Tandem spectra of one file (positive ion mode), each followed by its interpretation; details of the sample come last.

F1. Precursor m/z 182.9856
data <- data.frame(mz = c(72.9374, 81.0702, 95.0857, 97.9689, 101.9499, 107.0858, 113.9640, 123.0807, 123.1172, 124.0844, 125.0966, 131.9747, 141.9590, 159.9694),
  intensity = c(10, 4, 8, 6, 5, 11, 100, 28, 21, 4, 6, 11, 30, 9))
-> Likely iron adduct ion: FeC5H7N2O2+. Observed at 4.4 min.

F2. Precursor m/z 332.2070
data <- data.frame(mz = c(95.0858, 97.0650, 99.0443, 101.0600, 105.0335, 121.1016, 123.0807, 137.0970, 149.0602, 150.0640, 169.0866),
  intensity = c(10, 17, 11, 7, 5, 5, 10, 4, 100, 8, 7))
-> Likely formula C16H26O6 ([M+NH4]+, ion C16H30NO6+). A better scan would help confirm this. Observed at 4.2 min.
Assigned peaks: 95.0858 C7H11+; 97.0650 C6H9O+; 99.0443 C5H7O2+; 101.0600 C5H9O2+; 105.0335 C7H5O+; 121.1016 C9H13+; 137.0970 C9H13O+; 149.0602 C9H9O2+; 169.0866 C9H13O3+

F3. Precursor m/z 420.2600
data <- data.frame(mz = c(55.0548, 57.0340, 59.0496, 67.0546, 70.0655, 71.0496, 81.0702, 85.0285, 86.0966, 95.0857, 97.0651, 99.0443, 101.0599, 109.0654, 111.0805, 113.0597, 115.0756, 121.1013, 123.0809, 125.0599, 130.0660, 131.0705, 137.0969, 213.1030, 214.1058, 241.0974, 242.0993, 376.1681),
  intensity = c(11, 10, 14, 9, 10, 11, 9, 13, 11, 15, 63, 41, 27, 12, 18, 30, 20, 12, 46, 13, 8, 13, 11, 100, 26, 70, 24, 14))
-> Likely formula C20H34O8 ([M+NH4]+, ion C20H38NO8+). Observed at 3.8 min.
Assigned peaks: 55.0548 C4H7+; 57.0340 C3H5O+; 59.0496 C3H7O+; 67.0546 C5H7+; 71.0496 C4H7O+; 81.0702 C6H9+; 85.0285 C4H5O2+; 95.0857 C7H11+; 97.0651 C6H9O+; 99.0443 C5H7O2+; 101.0599 C5H9O2+; 109.0654 C7H9O+; 111.0805 C7H11O+; 113.0597 C6H9O2+; 115.0756 C6H11O2+; 121.1013 C9H13+; 125.0599 C7H9O2+; 131.0705 C6H11O3+; 137.0969 C9H13O+

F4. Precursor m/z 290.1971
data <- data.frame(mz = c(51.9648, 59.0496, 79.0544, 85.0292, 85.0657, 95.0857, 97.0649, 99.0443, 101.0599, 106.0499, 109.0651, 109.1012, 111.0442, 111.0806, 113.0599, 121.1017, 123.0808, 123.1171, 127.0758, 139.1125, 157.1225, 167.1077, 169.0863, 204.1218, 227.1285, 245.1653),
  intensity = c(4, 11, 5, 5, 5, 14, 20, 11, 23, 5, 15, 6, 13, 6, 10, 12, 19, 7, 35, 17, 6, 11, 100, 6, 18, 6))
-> Likely formula C14H24O5 ([M+NH4]+, ion C14H28NO5+). Observed at 4.2 min.
Assigned peaks: 59.0496 C3H7O+; 79.0544 C6H7+; 85.0292 C4H5O2+; 85.0657 C5H9O+; 95.0857 C7H11+; 97.0649 C6H9O+; 99.0443 C5H7O2+; 101.0599 C5H9O2+; 109.0651 C7H9O+; 109.1012 C8H13+; 111.0442 C6H7O2+; 111.0806 C7H11O+; 113.0599 C6H9O2+; 121.1017 C9H13+; 123.1171 C9H15+; 127.0758 C7H11O2+; 139.1125 C9H15O+; 157.1225 C9H17O2+; 227.1285 C12H19O4+ (loss of C2H9NO)

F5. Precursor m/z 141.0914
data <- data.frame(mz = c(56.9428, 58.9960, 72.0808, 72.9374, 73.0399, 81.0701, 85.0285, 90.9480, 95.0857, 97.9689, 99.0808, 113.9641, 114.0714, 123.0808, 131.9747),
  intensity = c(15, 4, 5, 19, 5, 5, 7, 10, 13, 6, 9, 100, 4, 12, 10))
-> Likely formula C8H12O2 ([M+H]+, ion C8H13O2+). Much of the strong signal is not assigned to this ion. Observed at 4.3 min.

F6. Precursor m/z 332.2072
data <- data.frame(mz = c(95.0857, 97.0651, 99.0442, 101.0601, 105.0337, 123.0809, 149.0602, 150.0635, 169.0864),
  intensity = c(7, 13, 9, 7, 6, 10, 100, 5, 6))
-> Likely formula C16H26O6 ([M+NH4]+, ion C16H30NO6+). A better scan would help confirm this. Observed at 4.1 min.
Assigned peaks: 95.0857 C7H11+; 97.0651 C6H9O+; 99.0442 C5H7O2+; 101.0601 C5H9O2+; 105.0337 C7H5O+; 149.0602 C9H9O2+; 169.0864 C9H13O3+

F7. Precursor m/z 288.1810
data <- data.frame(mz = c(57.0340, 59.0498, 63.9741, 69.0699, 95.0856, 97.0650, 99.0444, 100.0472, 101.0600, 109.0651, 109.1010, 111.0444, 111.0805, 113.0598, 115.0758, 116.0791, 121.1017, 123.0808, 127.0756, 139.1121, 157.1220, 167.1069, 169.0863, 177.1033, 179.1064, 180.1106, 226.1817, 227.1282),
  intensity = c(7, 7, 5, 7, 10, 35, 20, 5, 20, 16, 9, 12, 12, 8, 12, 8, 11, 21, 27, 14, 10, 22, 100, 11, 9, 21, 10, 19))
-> Likely formula C14H22O5 ([M+NH4]+, ion C14H26NO5+). Observed at 4.0 min.
Assigned peaks: 57.0340 C3H5O+; 59.0498 C3H7O+; 69.0699 C5H9+; 95.0856 C7H11+; 97.0650 C6H9O+; 99.0444 C5H7O2+; 101.0600 C5H9O2+; 109.0651 C7H9O+; 109.1010 C8H13+; 111.0444 C6H7O2+; 111.0805 C7H11O+; 113.0598 C6H9O2+; 115.0758 C6H11O2+; 121.1017 C9H13+; 127.0756 C7H11O2+; 139.1121 C9H15O+; 157.1220 C9H17O2+; 167.1069 C10H15O2+; 169.0863 C9H13O3+; 179.1064 C11H15O2+; 226.1817 C13H24NO2+ (loss of CH2O3); 227.1282 C12H19O4+ (loss of C2H7NO)

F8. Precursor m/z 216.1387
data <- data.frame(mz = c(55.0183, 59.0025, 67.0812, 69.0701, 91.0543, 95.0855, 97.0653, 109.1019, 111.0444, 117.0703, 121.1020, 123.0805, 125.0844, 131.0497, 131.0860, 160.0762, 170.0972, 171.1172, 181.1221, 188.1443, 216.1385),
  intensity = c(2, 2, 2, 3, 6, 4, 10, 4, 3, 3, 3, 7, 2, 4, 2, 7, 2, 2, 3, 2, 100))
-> Likely formula C14H17NO ([M+H]+, ion C14H18NO+). Observed at 4.3 min.
Assigned peaks: 55.0183 C3H3O+; 69.0701 C5H9+; 91.0543 C7H7+; 95.0855 C7H11+; 97.0653 C6H9O+; 109.1019 C8H13+; 117.0703 C9H9+ (loss of C5H9NO); 121.1020 C9H13+ (loss of C5H5NO); 131.0497 C9H7O+ (loss of C5H11N); 131.0860 C10H11+ (loss of C4H7NO); 160.0762 C10H10NO+ (loss of C4H8); 170.0972 C12H12N+ (loss of C2H6O); 171.1172 C13H15+ (loss of CH3NO); 188.1443 C13H18N+ (loss of CO); 216.1385 precursor

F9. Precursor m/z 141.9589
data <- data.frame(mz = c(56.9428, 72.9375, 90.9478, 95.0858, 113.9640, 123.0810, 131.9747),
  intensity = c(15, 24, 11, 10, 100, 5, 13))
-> Likely iron adduct ion: FeC3H4NO2+. Observed at 4.4 min.

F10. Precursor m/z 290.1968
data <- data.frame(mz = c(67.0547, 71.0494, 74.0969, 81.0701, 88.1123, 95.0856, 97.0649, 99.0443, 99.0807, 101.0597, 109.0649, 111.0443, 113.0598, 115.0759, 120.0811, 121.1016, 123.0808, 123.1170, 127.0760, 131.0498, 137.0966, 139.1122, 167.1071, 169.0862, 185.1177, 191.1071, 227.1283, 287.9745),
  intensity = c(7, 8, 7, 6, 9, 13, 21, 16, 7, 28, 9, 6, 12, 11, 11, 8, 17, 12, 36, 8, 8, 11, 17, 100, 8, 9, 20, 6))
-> Likely formula C14H24O5 ([M+NH4]+, ion C14H28NO5+). Observed at 4.3 min.
Assigned peaks: 67.0547 C5H7+; 71.0494 C4H7O+; 81.0701 C6H9+; 95.0856 C7H11+; 97.0649 C6H9O+; 99.0443 C5H7O2+; 99.0807 C6H11O+; 101.0597 C5H9O2+; 109.0649 C7H9O+; 111.0443 C6H7O2+; 113.0598 C6H9O2+; 115.0759 C6H11O2+; 121.1016 C9H13+; 123.1170 C9H15+; 127.0760 C7H11O2+; 131.0498 C9H7O+; 137.0966 C9H13O+; 139.1122 C9H15O+; 185.1177 C10H17O3+; 191.1071 C12H15O2+ (loss of C2H13NO3); 227.1283 C12H19O4+ (loss of C2H9NO)

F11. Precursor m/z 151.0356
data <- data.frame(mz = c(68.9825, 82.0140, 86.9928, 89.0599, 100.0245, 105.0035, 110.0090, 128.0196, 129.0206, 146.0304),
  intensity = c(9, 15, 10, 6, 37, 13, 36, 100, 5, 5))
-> Likely magnesium adduct ion: MgC5H7N2O2+. Observed at 4.3 min.

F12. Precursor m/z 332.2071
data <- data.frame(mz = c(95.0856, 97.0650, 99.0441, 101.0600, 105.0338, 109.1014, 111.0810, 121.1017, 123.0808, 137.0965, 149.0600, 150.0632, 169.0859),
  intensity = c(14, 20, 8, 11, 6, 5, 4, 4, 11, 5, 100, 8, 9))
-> Likely formula C16H26O6 ([M+NH4]+, ion C16H30NO6+). A better scan would help confirm this. Observed at 4.2 min.
Assigned peaks: 95.0856 C7H11+; 97.0650 C6H9O+; 99.0441 C5H7O2+; 101.0600 C5H9O2+; 105.0338 C7H5O+; 109.1014 C8H13+; 111.0810 C7H11O+; 121.1017 C9H13+; 137.0965 C9H13O+; 149.0600 C9H9O2+; 169.0859 C9H13O3+

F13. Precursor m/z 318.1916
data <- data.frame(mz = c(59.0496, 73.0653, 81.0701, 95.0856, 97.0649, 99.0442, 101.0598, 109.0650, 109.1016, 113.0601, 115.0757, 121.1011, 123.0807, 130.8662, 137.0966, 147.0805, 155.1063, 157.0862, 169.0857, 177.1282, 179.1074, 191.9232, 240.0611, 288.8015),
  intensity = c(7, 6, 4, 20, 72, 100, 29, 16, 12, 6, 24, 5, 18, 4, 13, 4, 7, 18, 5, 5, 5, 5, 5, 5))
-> Likely formula C15H24O6 ([M+NH4]+, ion C15H28NO6+). Observed at 3.8 min.
Assigned peaks: 59.0496 C3H7O+; 73.0653 C4H9O+; 81.0701 C6H9+; 95.0856 C7H11+; 97.0649 C6H9O+; 99.0442 C5H7O2+; 101.0598 C5H9O2+; 109.0650 C7H9O+; 109.1016 C8H13+; 113.0601 C6H9O2+; 115.0757 C6H11O2+; 121.1011 C9H13+; 137.0966 C9H13O+; 147.0805 C10H11O+; 155.1063 C9H15O2+; 157.0862 C8H13O3+; 169.0857 C9H13O3+; 177.1282 C12H17O+
Structure candidates for C15H24O6 [M+NH4]+, most likely first: 0.11 CC=COC1C(C2COC(C)(C)O2)OC2OC(C)(C)OC21; 0.89 something else

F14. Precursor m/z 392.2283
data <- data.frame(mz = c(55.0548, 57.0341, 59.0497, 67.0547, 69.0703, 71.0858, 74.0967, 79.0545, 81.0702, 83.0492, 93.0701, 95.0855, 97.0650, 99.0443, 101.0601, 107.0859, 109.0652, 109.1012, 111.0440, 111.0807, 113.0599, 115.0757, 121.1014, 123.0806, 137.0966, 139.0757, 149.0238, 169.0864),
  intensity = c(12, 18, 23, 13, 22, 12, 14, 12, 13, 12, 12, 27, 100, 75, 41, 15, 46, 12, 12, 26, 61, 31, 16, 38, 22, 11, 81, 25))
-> Tentative composition C18H34NO8+. Observed at 3.8 min.
Assigned peaks: 55.0548 C4H7+; 57.0341 C3H5O+; 59.0497 C3H7O+; 67.0547 C5H7+; 69.0703 C5H9+; 71.0858 C5H11+; 74.0967 C4H12N+; 79.0545 C6H7+; 81.0702 C6H9+; 83.0492 C5H7O+; 93.0701 C7H9+; 95.0855 C7H11+; 97.0650 C6H9O+; 99.0443 C5H7O2+; 101.0601 C5H9O2+; 107.0859 C8H11+; 109.0652 C7H9O+; 109.1012 C8H13+; 111.0440 C6H7O2+; 111.0807 C7H11O+; 113.0599 C6H9O2+; 115.0757 C6H11O2+; 121.1014 C9H13+; 137.0966 C9H13O+; 139.0757 C8H11O2+; 149.0238 C8H5O3+; 169.0864 C9H13O3+

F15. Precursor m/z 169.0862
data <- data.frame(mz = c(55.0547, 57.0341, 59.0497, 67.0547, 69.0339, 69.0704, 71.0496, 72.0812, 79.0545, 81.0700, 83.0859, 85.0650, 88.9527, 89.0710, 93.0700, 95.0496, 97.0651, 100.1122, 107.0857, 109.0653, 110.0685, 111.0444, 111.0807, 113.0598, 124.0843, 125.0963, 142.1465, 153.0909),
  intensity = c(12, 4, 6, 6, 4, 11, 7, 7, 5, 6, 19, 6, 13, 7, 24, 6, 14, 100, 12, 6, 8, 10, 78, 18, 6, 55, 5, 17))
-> Ion formula C9H13O3+; adduct and structure open. Observed at 3.8 min.
Assigned peaks: 55.0547 C4H7+; 57.0341 C3H5O+; 59.0497 C3H7O+; 67.0547 C5H7+; 69.0339 C4H5O+; 69.0704 C5H9+; 71.0496 C4H7O+ (loss of C5H6O2); 79.0545 C6H7+ (loss of C3H6O3); 81.0700 C6H9+ (loss of C3H4O3); 83.0859 C6H11+ (loss of C3H2O3); 85.0650 C5H9O+ (loss of C4H4O2); 93.0700 C7H9+ (loss of C2H4O3); 95.0496 C6H7O+ (loss of C3H6O2); 97.0651 C6H9O+ (loss of C3H4O2); 107.0857 C8H11+ (loss of CH2O3); 109.0653 C7H9O+ (loss of C2H4O2); 111.0444 C6H7O2+ (loss of C3H6O); 111.0807 C7H11O+ (loss of C2H2O2); 113.0598 C6H9O2+ (loss of C3H4O); 125.0963 C8H13O+ (loss of CO2)

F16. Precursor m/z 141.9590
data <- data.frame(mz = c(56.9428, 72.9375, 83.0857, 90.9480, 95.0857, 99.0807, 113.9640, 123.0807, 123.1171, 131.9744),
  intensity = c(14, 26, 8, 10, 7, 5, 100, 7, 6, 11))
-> Likely iron adduct ion: FeC3H4NO2+. Observed at 4.2 min.

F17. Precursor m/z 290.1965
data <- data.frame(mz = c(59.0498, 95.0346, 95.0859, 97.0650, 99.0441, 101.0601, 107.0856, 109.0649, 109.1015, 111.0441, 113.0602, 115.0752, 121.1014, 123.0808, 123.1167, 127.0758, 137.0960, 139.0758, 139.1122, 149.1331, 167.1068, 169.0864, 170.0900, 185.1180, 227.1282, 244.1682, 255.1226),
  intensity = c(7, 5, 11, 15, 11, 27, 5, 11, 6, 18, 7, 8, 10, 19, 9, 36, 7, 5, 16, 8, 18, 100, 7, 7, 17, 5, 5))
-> Likely formula C14H24O5 ([M+NH4]+, ion C14H28NO5+). Observed at 4.4 min.
Assigned peaks: 59.0498 C3H7O+; 95.0346 C2H7O4+; 95.0859 C7H11+; 97.0650 C6H9O+; 99.0441 C5H7O2+; 101.0601 C5H9O2+; 107.0856 C8H11+; 109.0649 C7H9O+; 109.1015 C8H13+; 111.0441 C6H7O2+; 113.0602 C6H9O2+; 115.0752 C6H11O2+; 121.1014 C9H13+; 123.1167 C9H15+; 127.0758 C7H11O2+; 137.0960 C9H13O+; 139.0758 C8H11O2+; 139.1122 C9H15O+; 149.1331 C11H17+; 185.1180 C10H17O3+; 227.1282 C12H19O4+ (loss of C2H9NO)

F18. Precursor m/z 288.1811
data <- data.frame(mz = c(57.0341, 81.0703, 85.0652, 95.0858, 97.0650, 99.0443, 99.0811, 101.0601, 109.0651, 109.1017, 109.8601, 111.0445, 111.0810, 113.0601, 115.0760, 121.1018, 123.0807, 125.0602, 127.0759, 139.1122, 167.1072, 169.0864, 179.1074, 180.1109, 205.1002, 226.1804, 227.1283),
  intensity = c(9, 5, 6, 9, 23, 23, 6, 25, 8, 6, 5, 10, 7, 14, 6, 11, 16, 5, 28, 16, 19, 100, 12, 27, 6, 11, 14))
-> Likely formula C14H22O5 ([M+NH4]+, ion C14H26NO5+). Observed at 4.0 min.
Assigned peaks: 57.0341 C3H5O+; 81.0703 C6H9+; 85.0652 C5H9O+; 95.0858 C7H11+; 97.0650 C6H9O+; 99.0443 C5H7O2+; 99.0811 C6H11O+; 101.0601 C5H9O2+; 109.0651 C7H9O+; 109.1017 C8H13+; 111.0445 C6H7O2+; 111.0810 C7H11O+; 113.0601 C6H9O2+; 115.0760 C6H11O2+; 121.1018 C9H13+; 125.0602 C7H9O2+; 127.0759 C7H11O2+; 139.1122 C9H15O+; 167.1072 C10H15O2+; 169.0864 C9H13O3+; 179.1074 C11H15O2+; 226.1804 C13H24NO2+ (loss of CH2O3); 227.1283 C12H19O4+ (loss of C2H7NO)

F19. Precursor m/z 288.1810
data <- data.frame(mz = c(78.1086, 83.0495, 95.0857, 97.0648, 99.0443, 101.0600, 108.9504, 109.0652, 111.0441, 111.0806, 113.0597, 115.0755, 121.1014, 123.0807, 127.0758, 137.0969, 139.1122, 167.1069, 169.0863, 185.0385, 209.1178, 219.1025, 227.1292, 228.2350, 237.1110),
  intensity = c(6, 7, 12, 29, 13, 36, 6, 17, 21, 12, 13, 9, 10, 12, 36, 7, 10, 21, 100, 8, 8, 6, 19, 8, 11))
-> Likely formula C14H22O5 ([M+NH4]+, ion C14H26NO5+). Observed at 3.9 min.
Assigned peaks: 83.0495 C5H7O+; 95.0857 C7H11+; 97.0648 C6H9O+; 99.0443 C5H7O2+; 101.0600 C5H9O2+; 109.0652 C7H9O+; 111.0441 C6H7O2+; 111.0806 C7H11O+; 113.0597 C6H9O2+; 115.0755 C6H11O2+; 121.1014 C9H13+; 127.0758 C7H11O2+; 137.0969 C9H13O+; 139.1122 C9H15O+; 167.1069 C10H15O2+; 169.0863 C9H13O3+; 209.1178 C12H17O3+ (loss of C2H9NO2); 227.1292 C12H19O4+ (loss of C2H7NO)

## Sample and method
Species: Homo sapiens
Mass spectrometer: Q Exactive
Treatment: hydrogen peroxide bleaching
Material: tooth crown (enamel and dentin)
Method: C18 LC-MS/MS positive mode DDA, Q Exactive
Project: phase 3 300 human teeth samples
Accession: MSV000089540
